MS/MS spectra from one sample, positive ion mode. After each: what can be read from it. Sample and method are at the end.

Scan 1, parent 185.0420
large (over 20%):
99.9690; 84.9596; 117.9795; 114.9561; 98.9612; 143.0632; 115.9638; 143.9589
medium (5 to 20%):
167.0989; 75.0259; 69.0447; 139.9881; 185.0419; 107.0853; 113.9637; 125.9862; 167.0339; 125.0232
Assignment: Ion formula C6H10NaO5+; adduct and structure open. Another ion of the same compound would help confirm this. Much of the strong signal is not assigned to this ion. Retention time: 1.9 min.

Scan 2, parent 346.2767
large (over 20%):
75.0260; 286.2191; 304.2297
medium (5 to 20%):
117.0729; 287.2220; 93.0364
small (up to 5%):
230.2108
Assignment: Losses from the precursor: C3H6 to 304.2297. Formula candidates: C19H40NO2S+ 0.25. Retention time: 1.9 min.

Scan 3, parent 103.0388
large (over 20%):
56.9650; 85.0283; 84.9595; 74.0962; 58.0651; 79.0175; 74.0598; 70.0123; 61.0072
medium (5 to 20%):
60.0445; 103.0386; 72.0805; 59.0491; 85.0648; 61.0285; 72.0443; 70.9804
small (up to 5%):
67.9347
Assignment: Losses from the precursor: H2O to 85.0283. Tentative composition C4H7O3+. Retention time: 1.9 min.

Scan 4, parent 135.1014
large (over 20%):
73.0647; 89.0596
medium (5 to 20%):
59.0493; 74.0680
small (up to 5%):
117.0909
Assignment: Losses from the precursor: C2H6O to 89.0596. Main product ions: 89.0596 C4H9O2+, 73.0647 C4H9O+, 59.0493 C3H7O+. Likely 2-(2-Ethoxyethoxy)ethanol, CCOCCOCCO (C6H14O3, [M+H]+). Likely class: Organooxygen compounds. Retention time: 1.9 min.
Candidates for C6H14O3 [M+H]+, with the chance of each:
  2-(2-Ethoxyethoxy)ethanol, CCOCCOCCO: 80%
  none of these: 20%

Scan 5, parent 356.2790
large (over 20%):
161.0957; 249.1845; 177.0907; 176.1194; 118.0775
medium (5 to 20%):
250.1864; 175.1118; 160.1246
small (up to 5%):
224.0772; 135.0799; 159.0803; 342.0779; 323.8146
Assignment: Assigned ions: 177.0907 C11H13O2+, 161.0957 C11H13O+. [M+NH4]+ of C20H34O4; best candidate, uncertain: 1,4-bis(2-tert-butylperoxypropan-2-yl)benzene, CC(C)(C)OOC(C)(C)c1ccc(C(C)(C)OOC(C)(C)C)cc1. Retention time: 1.9 min.
Candidates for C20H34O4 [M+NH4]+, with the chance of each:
  1,4-bis(2-tert-butylperoxypropan-2-yl)benzene, CC(C)(C)OOC(C)(C)c1ccc(C(C)(C)OOC(C)(C)C)cc1: 57%
  none of these: 43%

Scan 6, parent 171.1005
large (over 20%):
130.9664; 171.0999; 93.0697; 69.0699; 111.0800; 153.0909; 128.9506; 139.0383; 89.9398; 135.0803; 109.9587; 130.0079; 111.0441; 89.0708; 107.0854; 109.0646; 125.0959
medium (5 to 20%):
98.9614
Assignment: Losses from the precursor: H2O to 153.0909, 2 H2O to 135.0803, C2H4O2 to 111.0800, CH2O2 + H2O to 107.0854. Fragments: 153.0909 C9H13O2+, 111.0800 C7H11O+, 93.0697 C7H9+, 69.0699 C5H9+. Ion C9H15O3+, likely [M+H]+ of C9H14O3; structure open. Retention time: 2.0 min.

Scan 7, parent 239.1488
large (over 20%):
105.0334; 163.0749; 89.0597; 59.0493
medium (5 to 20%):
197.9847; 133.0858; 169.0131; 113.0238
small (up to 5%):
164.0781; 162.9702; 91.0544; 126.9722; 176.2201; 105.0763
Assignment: Fragment formulas: 133.0858 C6H13O3+, 113.0238 C5H5O3+, 105.0334 C7H5O+, 91.0544 C7H7+, 89.0597 C4H9O2+, 59.0493 C3H7O+. [M+H]+ of C10H22O6; best candidate, uncertain: pentaethylene glycol, OCCOCCOCCOCCOCCO. Retention time: 2.0 min.
Candidates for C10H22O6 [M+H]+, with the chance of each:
  pentaethylene glycol, OCCOCCOCCOCCOCCO: 52%
  none of these: 48%

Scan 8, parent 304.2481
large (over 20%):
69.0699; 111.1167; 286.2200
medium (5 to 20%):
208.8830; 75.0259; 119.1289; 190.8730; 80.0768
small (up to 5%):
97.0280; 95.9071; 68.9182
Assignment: Assigned ions: 111.1167 C8H15+, 69.0699 C5H9+. [M+NH4]+ of C16H30O4; best candidate, uncertain: 2,2,4-Trimethyl-1,3-pentadienol diisobutyrate, CC(C)C(=O)OCC(C)(C)C(OC(=O)C(C)C)C(C)C. Likely class: Carboxylic acids and derivatives. Retention time: 2.0 min.
Candidates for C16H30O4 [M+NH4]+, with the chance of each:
  2,2,4-Trimethyl-1,3-pentadienol diisobutyrate, CC(C)C(=O)OCC(C)(C)C(OC(=O)C(C)C)C(C)C: 66%
  none of these: 34%

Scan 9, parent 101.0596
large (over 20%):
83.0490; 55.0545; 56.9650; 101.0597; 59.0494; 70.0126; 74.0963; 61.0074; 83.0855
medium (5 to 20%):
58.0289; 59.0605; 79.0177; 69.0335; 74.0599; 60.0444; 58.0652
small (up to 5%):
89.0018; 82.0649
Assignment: Losses from the precursor: H2O to 83.0490, CH4O to 69.0335, C2H2O to 59.0494, CH2O2 to 55.0545. Ion C5H9O2+, likely [M+H]+ of C5H8O2; structure open. Retention time: 2.0 min.

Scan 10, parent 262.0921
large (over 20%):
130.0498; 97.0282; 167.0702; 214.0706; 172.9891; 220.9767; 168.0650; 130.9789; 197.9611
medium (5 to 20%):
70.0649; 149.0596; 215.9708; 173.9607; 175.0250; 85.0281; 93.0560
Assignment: Losses from the precursor: C5H8O4 to 130.0498. Formula candidates: C10H16NO7+ 0.54. If right, neutral C10H15NO7, [M+H]+. Under C10H16NO7+: peaks explained: 214.0706 C9H12NO5+, 168.0650 C8H10NO3+, 167.0702 C9H11O3+, 130.0498 C5H8NO3+, 97.0282 C5H5O2+, 70.0649 C4H8N+. Retention time: 2.0 min.

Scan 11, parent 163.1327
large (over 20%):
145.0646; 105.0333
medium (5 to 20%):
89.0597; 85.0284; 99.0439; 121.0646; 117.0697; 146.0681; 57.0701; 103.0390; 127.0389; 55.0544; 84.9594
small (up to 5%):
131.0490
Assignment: Fragment formulas: 89.0597 C4H9O2+, 57.0701 C4H9+, 55.0544 C4H7+. Ion C8H19O3+, likely [M+H]+ of C8H18O3; structure open. Much of the strong signal is not assigned to this ion. Retention time: 2.0 min.

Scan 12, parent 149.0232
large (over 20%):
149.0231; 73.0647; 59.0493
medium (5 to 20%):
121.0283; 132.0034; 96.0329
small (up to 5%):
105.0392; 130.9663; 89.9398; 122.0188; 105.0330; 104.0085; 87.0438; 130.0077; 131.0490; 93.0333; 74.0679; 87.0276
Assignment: Losses from the precursor: CO to 121.0283. Tentative composition C8H5O3+. This scan alone may not settle the call. Retention time: 2.0 min.

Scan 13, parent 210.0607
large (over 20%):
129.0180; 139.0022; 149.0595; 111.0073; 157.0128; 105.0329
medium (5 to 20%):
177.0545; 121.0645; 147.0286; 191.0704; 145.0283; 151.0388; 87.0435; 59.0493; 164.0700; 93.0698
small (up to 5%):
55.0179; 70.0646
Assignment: Likely Citric acid, O=C(O)CC(O)(CC(=O)O)C(=O)O (C6H8O7, [M+NH4]+). This scan alone may not settle the call. Retention time: 2.0 min.
Candidates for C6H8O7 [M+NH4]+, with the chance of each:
  Citric acid, O=C(O)CC(O)(CC(=O)O)C(=O)O: 78%
  none of these: 22%

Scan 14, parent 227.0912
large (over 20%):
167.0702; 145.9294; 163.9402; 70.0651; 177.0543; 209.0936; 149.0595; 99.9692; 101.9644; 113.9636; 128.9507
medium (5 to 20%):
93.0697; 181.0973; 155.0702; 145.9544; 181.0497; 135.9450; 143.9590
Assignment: Losses from the precursor: C2H6O to 181.0497, C2H4O2 to 167.0702. Fragments with one fitting formula: 93.0697 C7H9+, 70.0651 C4H8N+. Commonly read as 70.0651 (proline immonium), though other structures fit. Retention time: 2.0 min.

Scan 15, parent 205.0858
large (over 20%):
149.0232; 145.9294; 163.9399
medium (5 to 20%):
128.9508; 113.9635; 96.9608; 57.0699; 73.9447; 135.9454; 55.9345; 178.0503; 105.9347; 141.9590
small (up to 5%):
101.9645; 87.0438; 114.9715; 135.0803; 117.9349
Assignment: Losses from the precursor: C4H8 to 149.0232. Assigned ions: 149.0232 C8H5O3+, 135.0803 C9H11O+, 87.0438 C4H7O2+, 57.0699 C4H9+. [M+H-H2O]+ of C12H14O4; best candidate, uncertain: Monobutyl phthalate, CCCCOC(=O)c1ccccc1C(=O)O. Retention time: 2.0 min.
Candidates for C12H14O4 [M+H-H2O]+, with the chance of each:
  Monobutyl phthalate, CCCCOC(=O)c1ccccc1C(=O)O: 59%
  none of these: 41%

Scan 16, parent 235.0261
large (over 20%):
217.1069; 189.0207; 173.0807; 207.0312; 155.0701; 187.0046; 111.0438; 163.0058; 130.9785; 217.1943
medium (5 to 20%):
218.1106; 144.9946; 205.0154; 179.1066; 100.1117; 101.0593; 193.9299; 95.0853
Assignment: Likely iron adduct ion: FeC7H15O5+. Retention time: 2.0 min.

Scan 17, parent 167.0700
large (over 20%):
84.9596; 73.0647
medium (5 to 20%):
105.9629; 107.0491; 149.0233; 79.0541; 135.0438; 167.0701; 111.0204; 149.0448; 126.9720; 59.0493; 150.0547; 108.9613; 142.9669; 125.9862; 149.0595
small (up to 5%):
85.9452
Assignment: Losses from the precursor: CH4O to 135.0438, C2H4O2 to 107.0491. Fragments: 149.0595 C9H9O2+, 135.0438 C8H7O2+, 107.0491 C7H7O+, 79.0541 C6H7+, 59.0493 C3H7O+. Ion C9H11O3+, likely [M+H]+ of C9H10O3; structure open. Much of the strong signal is not assigned to this ion. Retention time: 2.1 min.

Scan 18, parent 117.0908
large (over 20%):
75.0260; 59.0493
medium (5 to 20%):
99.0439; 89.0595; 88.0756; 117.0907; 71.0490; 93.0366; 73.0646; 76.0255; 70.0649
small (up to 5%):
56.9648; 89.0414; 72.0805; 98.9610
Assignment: Losses from the precursor: C2H4 to 89.0595, C2H6O to 71.0490. Ion formula C6H13O2+; adduct and structure open. Much of the strong signal is not assigned to this ion. Retention time: 2.1 min.

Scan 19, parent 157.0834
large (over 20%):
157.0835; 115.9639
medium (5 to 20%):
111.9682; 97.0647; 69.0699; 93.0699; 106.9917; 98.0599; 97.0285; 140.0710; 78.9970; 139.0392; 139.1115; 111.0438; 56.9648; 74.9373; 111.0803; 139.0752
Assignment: Tentative composition C6H14NaO3+. This scan alone may not settle the call. Retention time: 2.1 min.

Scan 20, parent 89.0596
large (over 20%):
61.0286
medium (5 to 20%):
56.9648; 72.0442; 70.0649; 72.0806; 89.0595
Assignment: Losses from the precursor: C2H4 to 61.0286. Fragments with one fitting formula: 61.0286 C2H5O2+. Retention time: 2.1 min.

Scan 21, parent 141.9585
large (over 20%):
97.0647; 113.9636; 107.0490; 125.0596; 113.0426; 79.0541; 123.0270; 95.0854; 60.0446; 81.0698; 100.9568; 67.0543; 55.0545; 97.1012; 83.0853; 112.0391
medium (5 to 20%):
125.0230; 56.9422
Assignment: Likely iron adduct ion: FeC3H4NO2+. This scan alone may not settle the call. Retention time: 2.1 min.

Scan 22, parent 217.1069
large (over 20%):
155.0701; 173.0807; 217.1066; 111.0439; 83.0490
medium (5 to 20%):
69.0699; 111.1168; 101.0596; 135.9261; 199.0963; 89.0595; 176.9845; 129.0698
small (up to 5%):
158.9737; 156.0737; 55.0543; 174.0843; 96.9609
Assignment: [M+H]+ of C10H16O5; best candidate, uncertain: Lactone G (AA-DEG), O=C1CCCCC(=O)OCCOCCO1. Retention time: 2.1 min.
Candidates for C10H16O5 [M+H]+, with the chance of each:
  Lactone G (AA-DEG), O=C1CCCCC(=O)OCCOCCO1: 60%
  none of these: 40%

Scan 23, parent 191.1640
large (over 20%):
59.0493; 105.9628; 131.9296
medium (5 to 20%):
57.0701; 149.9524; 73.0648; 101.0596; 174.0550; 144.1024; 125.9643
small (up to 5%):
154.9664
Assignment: Ion C10H23O3+, likely [M+H]+ of C10H22O3; structure open. Retention time: 2.1 min.
Candidates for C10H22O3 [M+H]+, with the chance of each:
  1-(1-butoxypropan-2-yloxy)propan-2-ol, CCCCOCC(C)OCC(C)O: 18%
  2-(2-butoxypropoxy)propan-1-ol, CCCCOC(C)COC(C)CO: 5%
  none of these: 77%

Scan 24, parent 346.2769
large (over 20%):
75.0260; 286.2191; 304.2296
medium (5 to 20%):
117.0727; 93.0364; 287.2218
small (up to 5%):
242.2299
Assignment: Losses from the precursor: C3H6 to 304.2296. Formula candidates: C19H40NO2S+ 0.27. Retention time: 2.1 min.

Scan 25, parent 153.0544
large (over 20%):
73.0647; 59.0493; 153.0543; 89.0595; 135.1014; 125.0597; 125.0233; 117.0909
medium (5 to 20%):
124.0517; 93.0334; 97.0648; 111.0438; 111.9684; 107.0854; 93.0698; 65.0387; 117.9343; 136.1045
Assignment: Losses from the precursor: CO to 125.0597, C2H4 to 125.0233, C2H4O2 to 93.0334. Fragments: 125.0597 C7H9O2+, 125.0233 C6H5O3+, 111.0438 C6H7O2+, 97.0648 C6H9O+, 93.0334 C6H5O+, 65.0387 C5H5+. Ion formula C8H9O3+; adduct and structure open. Retention time: 2.1 min.

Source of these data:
Listed for the study as a whole: Aspergillaceae sp., Meruliaceae sp.
Acquired on: Q Exactive Plus
Study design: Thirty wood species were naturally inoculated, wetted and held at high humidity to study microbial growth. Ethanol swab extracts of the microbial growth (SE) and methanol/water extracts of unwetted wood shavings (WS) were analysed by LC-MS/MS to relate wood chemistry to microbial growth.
Run details: extract: 50/50 methanol/water; material: unwetted wood shavings
Study: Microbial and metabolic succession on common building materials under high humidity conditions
